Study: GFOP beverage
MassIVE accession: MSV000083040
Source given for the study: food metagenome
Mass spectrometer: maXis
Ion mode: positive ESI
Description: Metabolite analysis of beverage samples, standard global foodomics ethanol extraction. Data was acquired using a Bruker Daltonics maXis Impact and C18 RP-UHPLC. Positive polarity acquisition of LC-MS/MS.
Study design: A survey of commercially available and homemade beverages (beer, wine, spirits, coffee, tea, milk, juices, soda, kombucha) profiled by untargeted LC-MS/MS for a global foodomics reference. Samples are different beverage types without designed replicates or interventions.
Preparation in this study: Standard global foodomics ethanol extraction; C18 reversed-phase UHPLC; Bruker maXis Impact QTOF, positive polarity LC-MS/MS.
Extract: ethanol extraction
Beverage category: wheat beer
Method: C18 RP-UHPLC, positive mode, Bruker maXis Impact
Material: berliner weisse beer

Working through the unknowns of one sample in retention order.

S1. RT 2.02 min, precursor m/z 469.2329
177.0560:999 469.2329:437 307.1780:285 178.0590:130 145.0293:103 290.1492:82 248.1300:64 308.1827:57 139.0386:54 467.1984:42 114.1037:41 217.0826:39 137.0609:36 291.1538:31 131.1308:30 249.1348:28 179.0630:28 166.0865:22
Ion C21H33N4O8+, likely [M+H]+ of C21H32N4O8; structure open.
Annotated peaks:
469.2329 C21H33N4O8+ (precursor)
307.1780 C15H23N4O3+
290.1492 C15H20N3O3+
248.1300 C14H18NO3+
177.0560 C10H9O3+
145.0293 C9H5O2+
139.0386 C7H7O3+

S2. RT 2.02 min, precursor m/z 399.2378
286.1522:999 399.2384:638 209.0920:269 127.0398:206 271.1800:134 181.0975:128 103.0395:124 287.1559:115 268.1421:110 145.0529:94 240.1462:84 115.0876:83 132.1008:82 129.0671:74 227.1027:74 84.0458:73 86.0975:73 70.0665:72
Ion C17H31N6O5+, likely [M+H]+ of C17H30N6O5; structure open.
Annotated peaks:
399.2384 C17H31N6O5+ (precursor)
240.1462 C10H18N5O2+
227.1027 C10H15N2O4+
209.0920 C10H13N2O3+
181.0975 C9H13N2O2+
129.0671 C5H9N2O2+
127.0398 C6H7O3+
115.0876 C5H11N2O+
103.0395 C4H7O3+
86.0975 C5H12N+
84.0458 C4H6NO+
70.0665 C4H8N+

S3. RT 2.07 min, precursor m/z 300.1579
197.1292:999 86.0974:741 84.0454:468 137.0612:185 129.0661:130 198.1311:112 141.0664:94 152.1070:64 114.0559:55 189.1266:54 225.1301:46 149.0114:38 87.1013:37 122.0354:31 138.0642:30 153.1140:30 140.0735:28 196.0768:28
Ion formula probably C13H22N3O5+.
Annotated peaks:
197.1292 C10H17N2O2+
152.1070 C9H14NO+
141.0664 C6H9N2O2+
137.0612 C8H9O2+
129.0661 C5H9N2O2+
114.0559 C5H8NO2+
86.0974 C5H12N+
84.0454 C4H6NO+

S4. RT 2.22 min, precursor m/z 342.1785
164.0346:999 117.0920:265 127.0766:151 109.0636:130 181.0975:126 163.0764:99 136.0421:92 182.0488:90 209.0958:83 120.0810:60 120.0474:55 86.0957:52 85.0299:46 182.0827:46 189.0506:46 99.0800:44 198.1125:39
Fragments with one fitting formula: 127.0766 C7H11O2+, 120.0810 C8H10N+, 86.0957 C5H12N+.

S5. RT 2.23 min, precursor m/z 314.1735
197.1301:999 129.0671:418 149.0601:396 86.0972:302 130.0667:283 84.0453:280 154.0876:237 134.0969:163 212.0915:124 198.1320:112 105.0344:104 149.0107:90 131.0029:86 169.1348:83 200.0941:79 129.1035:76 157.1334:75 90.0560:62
Fragments with one fitting formula: 169.1348 C9H17N2O+, 154.0876 C8H12NO2+, 134.0969 C9H12N+, 129.1035 C6H13N2O+, 90.0560 C3H8NO2+, 86.0972 C5H12N+, 84.0453 C4H6NO+.

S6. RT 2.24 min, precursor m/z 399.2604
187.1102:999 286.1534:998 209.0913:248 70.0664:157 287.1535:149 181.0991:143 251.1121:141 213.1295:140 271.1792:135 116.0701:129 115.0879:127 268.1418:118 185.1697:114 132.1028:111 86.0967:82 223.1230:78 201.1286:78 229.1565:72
Fragments with one fitting formula: 116.0701 C5H10NO2+, 115.0879 C5H11N2O+, 86.0967 C5H12N+, 70.0664 C4H8N+.

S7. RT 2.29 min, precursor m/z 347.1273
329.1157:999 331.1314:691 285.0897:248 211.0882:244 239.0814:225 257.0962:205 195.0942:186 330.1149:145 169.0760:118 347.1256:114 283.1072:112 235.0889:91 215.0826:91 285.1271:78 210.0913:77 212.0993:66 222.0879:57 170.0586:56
Ion C17H19N2O6+, likely [M+H]+ of C17H18N2O6; structure open.
Annotated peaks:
347.1256 C17H19N2O6+ (precursor)
329.1157 C17H17N2O5+ (loss of H2O)
285.0897 C15H13N2O4+ (loss of C2H6O2)
283.1072 C16H15N2O3+ (loss of CH2O2 + H2O)
239.0814 C14H11N2O2+
235.0889 C15H11N2O+
215.0826 C12H11N2O2+
211.0882 C13H11N2O+
210.0913 C14H12NO+
170.0586 C11H8NO+
169.0760 C11H9N2+

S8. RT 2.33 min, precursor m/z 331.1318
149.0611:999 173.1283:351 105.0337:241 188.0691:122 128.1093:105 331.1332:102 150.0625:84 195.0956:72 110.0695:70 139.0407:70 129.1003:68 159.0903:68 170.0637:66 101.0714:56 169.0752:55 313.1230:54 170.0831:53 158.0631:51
Fragments with one fitting formula: 101.0714 C4H9N2O+. Ranked ion formulas (unconfirmed): C14H23N2O5S+, score 0.23.
